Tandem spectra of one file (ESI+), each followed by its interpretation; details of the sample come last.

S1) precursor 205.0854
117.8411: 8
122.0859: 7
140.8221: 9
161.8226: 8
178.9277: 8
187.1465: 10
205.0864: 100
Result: Best ion formula, uncertain: C12H13O3+. This scan alone may not settle the call. RT 6.5 min.

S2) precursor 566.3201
104.1068: 3
146.9817: 49 C2H5NaO4P+
361.2735: 14 C23H37O3+
383.2553: 23
507.2481: 100 C25H41NaO7P+ loss of C3H9N
566.3214: 24 C28H50NNaO7P+ (precursor)
Result: Probably LPC 20:4, C28H50NO7P, as [M+Na]+. Estimated probability 0.85. RT 6.5 min.

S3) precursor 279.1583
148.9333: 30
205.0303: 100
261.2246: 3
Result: Best ion formula, uncertain: C16H23O4+. Much of the strong signal is not assigned to this ion. RT 6.6 min.

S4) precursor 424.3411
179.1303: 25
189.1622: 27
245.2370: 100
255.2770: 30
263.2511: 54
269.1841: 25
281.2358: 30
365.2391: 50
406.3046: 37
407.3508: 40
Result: Best ion formula, uncertain: C25H46NO4+. This scan alone may not settle the call. RT 6.6 min.

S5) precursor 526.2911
180.9928: 2
311.2668: 3
385.2676: 41
467.2496: 3
508.2598: 100 C27H41O7P+•
Result: Best ion formula, uncertain: C27H45NO7P+. This scan alone may not settle the call. Estimated probability 0.70. RT 6.7 min.

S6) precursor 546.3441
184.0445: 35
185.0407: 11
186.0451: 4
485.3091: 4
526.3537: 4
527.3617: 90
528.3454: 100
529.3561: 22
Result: Best ion formula, uncertain: C28H51NO7P+. What was isolated is the M+2 isotope of that ion. RT 6.7 min.

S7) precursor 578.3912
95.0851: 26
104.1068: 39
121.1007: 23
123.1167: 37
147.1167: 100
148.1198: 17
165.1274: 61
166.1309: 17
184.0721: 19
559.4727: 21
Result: Small ions: 165.1274 C11H17O+, 147.1167 C11H15+, 123.1167 C9H15+, 121.1007 C9H13+, 104.1068 C5H14NO+, 95.0851 C7H11+. Possible markers: 104.1068 (choline). RT 6.8 min.

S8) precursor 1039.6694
104.1068: 54 C5H14NO+
124.9997: 3
184.0731: 98 C5H15NO4P+
258.1101: 3
337.2733: 2
502.3293: 17
520.3395: 100
521.3397: 3
Result: Best ion formula, uncertain: C52H101N2O14P2+. Likely class: Glycerophospholipids. Estimated probability 0.84. RT 6.8 min.

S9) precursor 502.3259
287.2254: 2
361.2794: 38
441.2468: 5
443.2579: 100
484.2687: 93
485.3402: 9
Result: Best ion formula, uncertain: C26H49NO6P+. This scan alone may not settle the call. RT 6.9 min.

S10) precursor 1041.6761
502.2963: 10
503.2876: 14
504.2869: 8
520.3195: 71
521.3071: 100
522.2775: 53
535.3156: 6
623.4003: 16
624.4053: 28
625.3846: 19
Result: Best ion formula, uncertain: C52H101N2O14P2+. What was isolated is the M+2 isotope of that ion. RT 6.9 min.

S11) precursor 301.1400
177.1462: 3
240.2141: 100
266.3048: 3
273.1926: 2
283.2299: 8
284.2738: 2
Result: Best ion formula, uncertain: C16H22NaO4+. RT 6.9 min.

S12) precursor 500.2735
145.9978: 2
337.2738: 4 C21H37O3+
439.2218: 13 C21H37NaO6P+ loss of C2H7NO
457.2324: 100 C21H39NaO7P+ loss of C2H5N
Result: A weak lead: LPE 18:2, C23H44NO7P, [M+Na]+. Estimated probability 0.52. RT 7.0 min.

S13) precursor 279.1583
95.0848: 3
109.1005: 2
149.0231: 100 C8H5O3+
Result: Tentatively Dibutyl phthalate, CCCCOC(=O)c1ccccc1C(=O)OCCCC or a related isomer (C16H22O4, [M+H]+). Estimated probability 0.52. RT 7.1 min.
Structure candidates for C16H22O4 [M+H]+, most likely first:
  52% Dibutyl phthalate, CCCCOC(=O)c1ccccc1C(=O)OCCCC
  7% Diisobutyl phthalate, CC(C)COC(=O)c1ccccc1C(=O)OCC(C)C
  5% MEHP, CCCCC(CC)COC(=O)c1ccccc1C(=O)O
  36% not listed

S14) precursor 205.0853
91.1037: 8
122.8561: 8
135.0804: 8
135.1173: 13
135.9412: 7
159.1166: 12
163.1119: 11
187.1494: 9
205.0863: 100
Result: Best ion formula, uncertain: C12H13O3+. This scan alone may not settle the call. RT 7.1 min.

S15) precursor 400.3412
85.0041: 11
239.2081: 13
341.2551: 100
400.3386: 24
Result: Best ion formula, uncertain: C23H46NO4+. RT 7.2 min.

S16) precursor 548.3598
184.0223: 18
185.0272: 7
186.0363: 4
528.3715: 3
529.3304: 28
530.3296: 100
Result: Best ion formula, uncertain: C28H53NO7P+. What was isolated is the M+2 isotope of that ion. RT 7.3 min.

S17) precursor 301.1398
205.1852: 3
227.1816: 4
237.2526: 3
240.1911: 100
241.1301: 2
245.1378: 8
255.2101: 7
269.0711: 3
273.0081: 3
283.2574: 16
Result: Ion formula C16H22NaO4+; adduct and structure open. This ion alone may not settle the call. RT 7.3 min.

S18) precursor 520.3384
104.1067: 36 C5H14NO+
146.9817: 3
184.0731: 100 C5H15NO4P+
258.1099: 2
337.2739: 2
461.2543: 3
502.3293: 8 C26H49NO6P+ loss of H2O
520.3387: 20 C26H51NO7P+ (precursor)
Result: C26H51NO7P+; most likely C26H50NO7P as [M+H]+. No structure assigned. Estimated probability 0.97. RT 7.4 min.

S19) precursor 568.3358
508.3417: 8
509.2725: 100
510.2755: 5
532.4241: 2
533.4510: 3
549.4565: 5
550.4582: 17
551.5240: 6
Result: Best ion formula, uncertain: C28H52NNaO7P+. This ion alone may not settle the call. Much of the strong signal is not assigned to this ion. RT 7.4 min.

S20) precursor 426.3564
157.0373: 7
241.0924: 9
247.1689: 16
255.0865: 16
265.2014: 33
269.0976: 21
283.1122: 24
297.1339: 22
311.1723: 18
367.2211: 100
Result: Best ion formula, uncertain: C25H48NO4+. This scan alone may not settle the call. Much of the strong signal is not assigned to this ion. RT 7.4 min.

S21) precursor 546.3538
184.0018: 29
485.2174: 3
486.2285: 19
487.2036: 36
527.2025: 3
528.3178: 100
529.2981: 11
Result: Ion formula C28H53NO7P+; adduct and structure open. This scan alone may not settle the call. RT 7.5 min.

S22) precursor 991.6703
478.3276: 26 C24H49NO6P+
479.3139: 3
496.3327: 100
497.1798: 15
510.2827: 10
599.3709: 34
600.3256: 6 C23H56NO12P2+
Result: Ion formula C48H101N2O14P2+; adduct and structure open. This scan alone may not settle the call. Estimated probability 0.95. RT 7.5 min.

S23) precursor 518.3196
104.1068: 41 C5H14NO+
146.9817: 7 C2H5NaO4P+
313.2736: 4 C19H37O3+
459.2477: 100 C21H41NaO7P+ loss of C3H9N
518.3217: 10 C24H50NNaO7P+ (precursor)
Result: Probably LPC 16:0, C24H50NO7P, as [M+Na]+. Estimated probability 0.73. RT 7.5 min.

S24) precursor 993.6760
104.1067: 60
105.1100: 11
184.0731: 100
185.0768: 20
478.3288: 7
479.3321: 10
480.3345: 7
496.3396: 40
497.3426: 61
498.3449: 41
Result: Best ion formula, uncertain: C48H101N2O14P2+. What was isolated is the M+2 isotope of that ion. Estimated probability 0.80. RT 7.5 min.

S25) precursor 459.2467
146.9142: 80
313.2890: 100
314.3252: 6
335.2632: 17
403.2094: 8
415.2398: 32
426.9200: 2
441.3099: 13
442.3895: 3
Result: Best ion formula, uncertain: C21H41NaO7P+. This scan alone may not settle the call. RT 7.6 min.

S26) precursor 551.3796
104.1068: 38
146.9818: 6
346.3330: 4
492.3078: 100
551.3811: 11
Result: Losses from the precursor: C3H9N to 492.3078. Small ions: 104.1068 C5H14NO+. Possible markers: 104.1068 (choline). RT 7.7 min.

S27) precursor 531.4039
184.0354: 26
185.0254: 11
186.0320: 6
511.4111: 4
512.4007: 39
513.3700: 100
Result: Best ion formula, uncertain: C33H55O5+. This scan alone may not settle the call. Much of the strong signal is not assigned to this ion. RT 7.7 min.

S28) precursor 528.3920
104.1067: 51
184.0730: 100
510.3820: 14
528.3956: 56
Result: Losses from the precursor: H2O to 510.3820. Small ions: 104.1067 C5H14NO+. Possible markers: 104.1067 (choline). Candidate ion formulas, none certain: C26H60NO5P2+, score 0.19. RT 7.7 min.

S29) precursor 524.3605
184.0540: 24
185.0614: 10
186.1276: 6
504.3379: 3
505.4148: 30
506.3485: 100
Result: Ion formula C26H53NO7P+; adduct and structure open. What was isolated is the M+2 isotope of that ion. RT 7.7 min.

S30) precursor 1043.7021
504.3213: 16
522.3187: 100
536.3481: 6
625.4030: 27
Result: Best ion formula, uncertain: C52H105N2O14P2+. This scan alone may not settle the call. Much of the strong signal is not assigned to this ion. RT 7.8 min.

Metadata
Source: Homo sapiens
Mass spectrometer: LTQ Velos ETD
Sample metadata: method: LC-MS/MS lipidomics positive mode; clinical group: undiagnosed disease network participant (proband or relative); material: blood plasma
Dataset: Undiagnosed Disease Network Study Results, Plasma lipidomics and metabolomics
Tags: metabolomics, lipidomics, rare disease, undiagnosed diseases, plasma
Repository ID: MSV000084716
